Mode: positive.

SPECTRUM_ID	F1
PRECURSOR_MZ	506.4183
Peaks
109.0995: 33% = C8H13+
177.1651: 33% = C13H21+
191.1775: 34% = C14H23+
201.1602: 34%
203.1775: 37% = C15H23+
215.1823: 33%
229.1959: 87% = C17H25+
241.1947: 36% = C18H25+
247.2071: 82% = C17H27O+
257.2273: 30% = C19H29+
259.2043: 44% = C18H27O+
325.2870: 37%
453.3716: 38% = C31H49O2+ (2 H2O + NH3 lost)
457.3672: 53% = C30H49O3+ (CH7NO lost)
471.3811: 100% = C31H51O3+ (H2O + NH3 lost)
472.3913: 38%
489.3900: 80% = C31H53O4+ (NH3 lost)
506.4207: 78% = C31H56NO4+ (precursor)
$$$$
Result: Ion formula probably C31H56NO4+. This scan alone may not settle the call. Confidence 0.79. RT 11.1 min.

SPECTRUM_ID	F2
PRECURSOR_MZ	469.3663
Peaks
107.0837: 8% = C8H11+
109.1003: 9% = C8H13+
121.1012: 8%
159.1173: 10%
161.1328: 13%
175.1484: 13%
177.1624: 7% = C13H21+
179.1486: 7%
187.1500: 16%
215.1808: 9% = C16H23+
231.1774: 8%
233.1533: 14% = C15H21O2+
433.3473: 23% = C31H45O+ (2 H2O lost)
435.3272: 9% = C30H43O2+ (CH6O lost)
451.3544: 38% = C31H47O2+ (H2O lost)
452.3595: 16%
453.3374: 18% = C30H45O3+ (CH4 lost)
469.3661: 100% = C31H49O3+ (precursor)
$$$$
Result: Ion formula probably C31H49O3+. Confidence 0.84. RT 11.1 min.

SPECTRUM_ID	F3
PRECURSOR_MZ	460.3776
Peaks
109.1003: 14% = C8H13+
127.1116: 11% = C8H15O+
135.1176: 10%
137.1339: 9% = C10H17+
147.1169: 9%
149.1329: 11%
165.0908: 14% = C10H13O2+
191.1787: 24% = C14H23+
203.1785: 14% = C15H23+
205.1933: 9% = C15H25+
229.1927: 12% = C17H25+
424.3725: 10%
425.3386: 100% = C29H45O2+ (H2O + NH3 lost)
426.3467: 27%
441.3692: 15%
442.3729: 25%
443.3515: 22% = C29H47O3+ (NH3 lost)
460.3799: 60% = C29H50NO3+ (precursor)
$$$$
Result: Ion C29H50NO3+, likely [M+NH4]+ of C29H46O3; structure open. This scan alone may not settle the call. Confidence 0.85. RT 11.1 min.

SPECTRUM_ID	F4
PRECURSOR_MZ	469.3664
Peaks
109.1009: 10% = C8H13+
121.1019: 7%
137.0955: 8% = C9H13O+
147.1153: 13%
159.1161: 7%
175.1477: 12%
187.1495: 13% = C14H19+
229.1988: 8%
233.1537: 16% = C15H21O2+
411.2897: 17% = C27H39O3+ (C4H10 lost)
433.3007: 9%
433.3434: 26% = C31H45O+ (2 H2O lost)
434.3471: 7%
435.3482: 10%
451.3584: 54% = C31H47O2+ (H2O lost)
452.3643: 13%
453.3350: 19% = C30H45O3+ (CH4 lost)
469.3699: 100% = C31H49O3+ (precursor)
$$$$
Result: Ion formula probably C31H49O3+. This scan alone may not settle the call. Confidence 0.82. RT 11.1 min.

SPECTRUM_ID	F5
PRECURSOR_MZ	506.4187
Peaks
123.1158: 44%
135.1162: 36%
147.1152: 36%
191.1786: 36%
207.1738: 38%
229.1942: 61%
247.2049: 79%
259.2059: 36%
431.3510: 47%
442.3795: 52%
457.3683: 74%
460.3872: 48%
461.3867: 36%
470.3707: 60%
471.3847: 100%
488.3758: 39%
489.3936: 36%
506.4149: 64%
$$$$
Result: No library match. Tentative formulas, best first: C31H56NO4+, score 0.74. Assuming C31H56NO4+: fragment formulas: 489.3936 C31H53O4+, 471.3847 C31H51O3+, 457.3683 C30H49O3+, 431.3510 C28H47O3+, 259.2059 C18H27O+, 247.2049 C17H27O+, 229.1942 C17H25+, 207.1738 C14H23O+, 191.1786 C14H23+. Mass differences fit NH3 to 489.3936, H2O + NH3 to 471.3847. RT 11.2 min.

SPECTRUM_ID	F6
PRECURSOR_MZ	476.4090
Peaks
95.0837: 9% = C7H11+
109.0994: 8% = C8H13+
143.1098: 9%
163.1462: 8%
177.0554: 32% = C10H9O3+
191.1795: 16% = C14H23+
215.1814: 8% = C16H23+
229.1944: 12% = C17H25+
247.2046: 22% = C17H27O+
259.2063: 16% = C18H27O+
343.2993: 9% = C24H39O+
423.3637: 26% = C30H47O+ (2 H2O + NH3 lost)
441.3720: 100% = C30H49O2+ (H2O + NH3 lost)
442.3764: 18%
458.3741: 13%
459.3844: 81% = C30H51O3+ (NH3 lost)
460.3874: 13%
476.4114: 13% = C30H54NO3+ (precursor)
$$$$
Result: Ion C30H54NO3+, likely [M+NH4]+ of C30H50O3; structure open. Confidence 0.88. RT 11.2 min.

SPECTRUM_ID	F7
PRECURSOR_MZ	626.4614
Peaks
95.0856: 8% = C7H11+
107.0845: 3%
135.1172: 5%
136.0885: 4%
149.1314: 4%
271.2045: 4% = C19H27O+
275.2716: 5% = C20H35+
383.3629: 3%
384.3354: 5%
393.3507: 8%
394.3586: 13%
395.3642: 9%
397.3465: 26%
398.3491: 5%
411.3618: 12%
412.3694: 100%
413.3748: 30%
429.3718: 14% = C29H49O2+
$$$$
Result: Ion C35H64NO8+, likely [M+NH4]+ of C35H60O8; structure open. Confidence 0.79. RT 11.3 min.

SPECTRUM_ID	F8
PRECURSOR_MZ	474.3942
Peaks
121.1005: 14%
161.1332: 9%
175.1503: 7%
189.1650: 7% = C14H21+
229.1943: 7% = C17H25+
247.2037: 12% = C17H27O+
349.2888: 9%
367.2988: 59%
368.3005: 8%
385.3097: 100% = C26H41O2+ (C4H11NO lost)
386.3139: 22%
437.3775: 14%
438.3823: 15%
439.3568: 26% = C30H47O2+ (H2O + NH3 lost)
455.3871: 35%
456.3908: 32%
457.3676: 28% = C30H49O3+ (NH3 lost)
474.3988: 33% = C30H52NO3+ (precursor)
$$$$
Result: The ion is C30H52NO3+. This scan alone may not settle the call. Confidence 0.97. RT 11.3 min.

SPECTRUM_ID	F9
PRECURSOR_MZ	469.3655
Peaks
109.1011: 8% = C8H13+
121.1026: 8%
133.1027: 15%
151.1116: 7% = C10H15O+
161.1342: 7%
163.1108: 7% = C11H15O+
165.1284: 11% = C11H17O+
233.1536: 12% = C15H21O2+
249.1530: 7%
273.2209: 9% = C19H29O+
319.2244: 10% = C20H31O3+
433.3508: 12%
435.3275: 11% = C30H43O2+ (CH6O lost)
435.3642: 9%
451.3557: 41% = C31H47O2+ (H2O lost)
452.3571: 9%
453.3356: 33% = C30H45O3+ (CH4 lost)
469.3671: 100% = C31H49O3+ (precursor)
$$$$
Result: Ion formula probably C31H49O3+. Confidence 0.57. RT 11.3 min.

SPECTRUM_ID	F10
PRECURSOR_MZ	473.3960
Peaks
121.1009: 14%
123.1167: 9%
161.1320: 11%
175.1480: 9%
205.1597: 11% = C14H21O+
247.2060: 12% = C17H27O+
367.2993: 30%
385.3103: 45% = C26H41O2+ (C5H12O lost)
409.3460: 16% = C29H45O+ (C2H8O2 lost)
410.3487: 16%
437.3776: 44% = C31H49O+ (2 H2O lost)
438.3459: 14%
439.3560: 15% = C30H47O2+ (CH6O lost)
455.3871: 100% = C31H51O2+ (H2O lost)
456.3567: 35%
456.3847: 29%
457.3638: 16% = C30H49O3+ (CH4 lost)
473.3973: 50% = C31H53O3+ (precursor)
$$$$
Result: Ion formula probably C31H53O3+. Confidence 0.51. RT 11.3 min.

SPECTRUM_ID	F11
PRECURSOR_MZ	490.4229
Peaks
87.0815: 11% = C5H11O+
123.1169: 8%
135.1178: 7%
141.1272: 22% = C9H17O+
229.1959: 19% = C17H25+
235.1694: 9% = C15H23O2+
241.1931: 9% = C18H25+
245.1910: 8% = C17H25O+
247.2057: 55% = C17H27O+
259.2064: 26% = C18H27O+
297.2549: 7%
369.3166: 11%
437.3755: 57% = C31H49O+ (2 H2O + NH3 lost)
438.3773: 10%
455.3850: 100% = C31H51O2+ (H2O + NH3 lost)
456.3887: 17%
473.3612: 15%
473.3971: 20% = C31H53O3+ (NH3 lost)
$$$$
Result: Ion formula probably C31H56NO3+. Confidence 0.72. RT 11.3 min.

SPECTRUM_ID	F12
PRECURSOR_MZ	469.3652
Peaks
109.1014: 7% = C8H13+
121.1018: 6%
123.1163: 8%
135.1149: 5%
147.1159: 8%
149.1335: 6%
161.1329: 8%
165.1274: 10% = C11H17O+
175.1483: 7%
179.1416: 11% = C12H19O+
187.1468: 6% = C14H19+
319.2299: 7% = C20H31O3+
433.3402: 8%
435.3680: 10%
451.3549: 34% = C31H47O2+ (H2O lost)
452.3632: 9%
453.3362: 27% = C30H45O3+ (CH4 lost)
469.3676: 100% = C31H49O3+ (precursor)
$$$$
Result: Ion formula probably C31H49O3+. Confidence 0.81. RT 11.3 min.
Ranked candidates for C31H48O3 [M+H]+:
- COC(=O)C(C)=CCCC(C)C1CCC2(C)C3=CCC4C(C)(C)C(=O)CCC4(C)C3CCC12C 0.13
- not listed 0.87

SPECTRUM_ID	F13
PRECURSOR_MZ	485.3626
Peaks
99.0795: 13% = C6H11O+
109.1009: 11% = C8H13+
123.1174: 19%
133.1026: 26%
215.1807: 20% = C16H23+
229.1942: 20% = C17H25+
241.1949: 15% = C18H25+
247.2050: 22% = C17H27O+
319.2238: 14% = C20H31O3+
325.2907: 25% = C24H37+
329.2504: 11% = C22H33O2+
343.3022: 17% = C24H39O+
351.3064: 13% = C26H39+
369.3162: 13% = C26H41O+
449.3388: 30% = C31H45O2+ (2 H2O lost)
467.3535: 100% = C31H47O3+ (H2O lost)
468.3514: 19%
469.3682: 56%
$$$$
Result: The ion is C31H49O4+. This scan alone may not settle the call. Confidence 0.96. RT 11.5 min.

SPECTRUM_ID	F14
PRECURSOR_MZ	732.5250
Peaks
81.0695: 33% = C6H9+
93.0703: 27% = C7H9+
109.0997: 39% = C8H13+
119.0855: 26% = C9H11+
121.1001: 38%
135.1190: 38%
137.0955: 33% = C9H13O+
139.1115: 34% = C9H15O+
147.1144: 29%
155.1077: 31% = C9H15O2+
161.1356: 27%
215.1251: 29% = C11H19O4+
229.1427: 41% = C12H21O4+
241.1424: 46% = C13H21O4+
259.2035: 26% = C18H27O+
337.2729: 100% = C21H37O3+
491.3729: 39%
732.5295: 49% = C39H74NO11+ (precursor)
$$$$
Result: Ion formula probably C39H74NO11+. Confidence 0.53. RT 11.5 min.

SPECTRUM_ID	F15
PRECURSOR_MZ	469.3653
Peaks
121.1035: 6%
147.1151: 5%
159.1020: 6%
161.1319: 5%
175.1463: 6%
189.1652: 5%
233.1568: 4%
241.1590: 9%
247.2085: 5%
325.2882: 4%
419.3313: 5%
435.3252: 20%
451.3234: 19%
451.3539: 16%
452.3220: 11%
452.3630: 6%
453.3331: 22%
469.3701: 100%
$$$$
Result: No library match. Tentative formulas, best first: C26H49N2O5+, score 0.42. Mass differences fit H2O to 451.3539. RT 11.6 min.

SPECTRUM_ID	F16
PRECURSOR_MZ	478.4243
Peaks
109.1014: 3%
149.1321: 3%
175.1493: 3%
191.1790: 27% = C14H23+
192.1812: 3%
203.1797: 3%
217.1955: 7% = C16H25+
235.2035: 6% = C16H27O+
407.3636: 3%
425.3782: 78% = C30H49O+ (2 H2O + NH3 lost)
426.3826: 14%
437.3401: 3%
442.3749: 3%
443.3883: 100% = C30H51O2+ (H2O + NH3 lost)
444.3920: 19%
460.3796: 3%
461.4005: 44% = C30H53O3+ (NH3 lost)
462.3986: 7% = C29H52NO3+ (CH4 lost)
$$$$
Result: Tentatively Cabraleadiol, CC(C)(O)C1CCC(C)(C2CCC3(C)C2CCC2C4(C)CCC(O)C(C)(C)C4CCC23C)O1 or a related isomer (C30H52O3, [M+NH4]+). Confidence 0.50. RT 11.6 min.
Ranked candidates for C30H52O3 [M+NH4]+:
- Cabraleadiol, CC(C)(O)C1CCC(C)(C2CCC3(C)C2CCC2C4(C)CCC(O)C(C)(C)C4CCC23C)O1 0.14
- C=C(CCC(O)C(C)(C)O)C1CCC2(C)C1CCC1C3(C)CCC(O)C(C)(C)C3CCC12C 0.04
- Protopanaxadiol, CC(C)=CCCC(C)(O)C1CCC2(C)C1C(O)CC1C3(C)CCC(O)C(C)(C)C3CCC12C 0.03
- not listed 0.79

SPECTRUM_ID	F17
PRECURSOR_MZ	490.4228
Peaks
95.0854: 9% = C7H11+
123.1165: 13%
141.1274: 11% = C9H17O+
149.1339: 10%
187.1488: 9% = C14H19+
189.1638: 10% = C14H21+
191.1799: 12% = C14H23+
229.1961: 30% = C17H25+
241.1958: 13% = C18H25+
245.1898: 11% = C17H25O+
247.2056: 77% = C17H27O+
259.2053: 45% = C18H27O+
437.3772: 42% = C31H49O+ (2 H2O + NH3 lost)
438.3799: 11%
455.3883: 100% = C31H51O2+ (H2O + NH3 lost)
456.3907: 16%
473.3991: 82% = C31H53O3+ (NH3 lost)
474.4018: 13%
$$$$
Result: Ion formula probably C31H56NO3+. Confidence 0.72. RT 11.6 min.

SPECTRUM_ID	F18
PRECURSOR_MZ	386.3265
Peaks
81.0704: 17% = C6H9+
93.0697: 10% = C7H9+
95.0492: 9% = C6H7O+
95.0858: 29% = C7H11+
107.0854: 10% = C8H11+
109.1011: 21% = C8H13+
121.1012: 15%
123.1167: 17%
135.1168: 16%
137.1325: 14% = C10H17+
139.1122: 13% = C9H15O+
149.1323: 16%
163.1483: 14%
177.1636: 11% = C13H21+
275.2730: 20% = C20H35+
291.2682: 18% = C20H35O+ (C2H9NO3 lost)
335.2961: 100%
336.2977: 17%
$$$$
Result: Ion C22H44NO4+, likely [M+NH4]+ of C22H40O4; structure open. Confidence 1.00. RT 11.7 min.

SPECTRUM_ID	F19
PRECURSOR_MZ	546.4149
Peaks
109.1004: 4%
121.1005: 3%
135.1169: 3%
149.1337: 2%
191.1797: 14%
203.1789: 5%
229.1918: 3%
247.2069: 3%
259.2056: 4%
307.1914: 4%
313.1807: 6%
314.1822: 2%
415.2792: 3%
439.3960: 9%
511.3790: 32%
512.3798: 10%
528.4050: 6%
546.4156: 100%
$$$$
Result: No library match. No formula scored well. Mass differences fit H2O to 528.4050, H2O + NH3 to 511.3790. RT 11.7 min.

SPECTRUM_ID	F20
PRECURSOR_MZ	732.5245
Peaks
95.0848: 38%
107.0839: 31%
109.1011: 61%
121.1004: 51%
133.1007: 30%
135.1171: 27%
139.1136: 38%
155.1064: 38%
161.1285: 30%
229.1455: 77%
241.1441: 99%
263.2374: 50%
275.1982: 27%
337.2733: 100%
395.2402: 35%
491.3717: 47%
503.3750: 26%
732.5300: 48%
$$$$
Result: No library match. No formula scored well. RT 11.8 min.

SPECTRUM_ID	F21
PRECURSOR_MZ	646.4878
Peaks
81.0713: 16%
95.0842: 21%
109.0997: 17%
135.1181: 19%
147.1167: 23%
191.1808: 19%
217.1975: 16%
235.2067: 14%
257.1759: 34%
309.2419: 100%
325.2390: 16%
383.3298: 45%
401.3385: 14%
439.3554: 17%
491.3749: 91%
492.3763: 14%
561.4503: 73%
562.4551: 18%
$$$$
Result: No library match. Tentative formulas, best first: C35H69NO7P+, score 0.09. Small ions: 81.0713 C6H9+. RT 11.8 min.

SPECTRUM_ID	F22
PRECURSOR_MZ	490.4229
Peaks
95.0852: 10% = C7H11+
121.1027: 17%
123.1150: 10%
149.1332: 14%
163.1485: 13%
187.1493: 10% = C14H19+
189.1647: 10% = C14H21+
191.1792: 19% = C14H23+
201.1625: 20% = C15H21+
229.1971: 13% = C17H25+
427.3560: 15% = C29H47O2+ (C2H9NO lost)
437.3808: 51% = C31H49O+ (2 H2O + NH3 lost)
438.3792: 11%
439.3571: 51%
455.3880: 100% = C31H51O2+ (H2O + NH3 lost)
456.3931: 16%
473.3947: 47% = C31H53O3+ (NH3 lost)
490.4221: 10% = C31H56NO3+ (precursor)
$$$$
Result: Ion C31H56NO3+, likely [M+NH4]+ of C31H52O3; structure open. This scan alone may not settle the call. Confidence 0.91. RT 11.8 min.

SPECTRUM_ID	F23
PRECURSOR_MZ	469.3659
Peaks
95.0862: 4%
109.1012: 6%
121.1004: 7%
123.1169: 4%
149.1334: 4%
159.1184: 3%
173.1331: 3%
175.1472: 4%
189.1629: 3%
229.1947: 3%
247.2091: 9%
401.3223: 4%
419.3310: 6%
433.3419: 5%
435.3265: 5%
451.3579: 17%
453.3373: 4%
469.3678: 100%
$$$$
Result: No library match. No formula scored well. Mass differences fit H2O to 451.3579, 2 H2O to 433.3419. Small ions: 95.0862 C7H11+. RT 11.8 min.

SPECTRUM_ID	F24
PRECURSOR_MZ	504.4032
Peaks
109.1020: 9% = C8H13+
127.1123: 19% = C8H15O+
135.1164: 7%
191.1806: 8% = C14H23+
229.1948: 8% = C17H25+
247.2077: 11% = C17H27O+
259.2094: 9%
289.2527: 77% = C20H33O+
399.3237: 10% = C27H43O2+
425.3817: 6% = C30H49O+ (CH5NO3 lost)
451.3578: 12% = C31H47O2+ (2 H2O + NH3 lost)
453.3379: 34%
469.3676: 60% = C31H49O3+ (H2O + NH3 lost)
470.3701: 14%
486.4031: 10%
487.3784: 100% = C31H51O4+ (NH3 lost)
488.3823: 12%
504.4082: 28% = C31H54NO4+ (precursor)
$$$$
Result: Ion C31H54NO4+, likely [M+NH4]+ of C31H50O4; structure open. Confidence 0.74. RT 11.8 min.

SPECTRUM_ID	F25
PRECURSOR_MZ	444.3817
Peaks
95.0847: 10% = C7H11+
163.1483: 9%
177.1655: 14% = C13H21+
187.1483: 12% = C14H19+
191.1761: 8%
201.1630: 25% = C15H21+
202.1667: 23%
229.1969: 17% = C17H25+
241.1949: 9% = C18H25+
247.2063: 27% = C17H27O+
259.2063: 21% = C18H27O+
409.3467: 80% = C29H45O+ (H2O + NH3 lost)
410.3508: 12%
425.3810: 11%
426.3755: 31% = C29H48NO+ (H2O lost)
427.3575: 100% = C29H47O2+ (NH3 lost)
428.3619: 22%
444.3849: 13% = C29H50NO2+ (precursor)
$$$$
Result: Ion formula probably C29H50NO2+. Confidence 0.81. RT 11.9 min.

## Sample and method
Source given for the study: eudicotyledons
Acquired on: Maxis II q-TOF
Preparation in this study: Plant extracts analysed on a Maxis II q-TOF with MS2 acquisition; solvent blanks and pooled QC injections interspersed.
Dataset: Various plant parts
Keywords: Euphorbia, LC-MS
MassIVE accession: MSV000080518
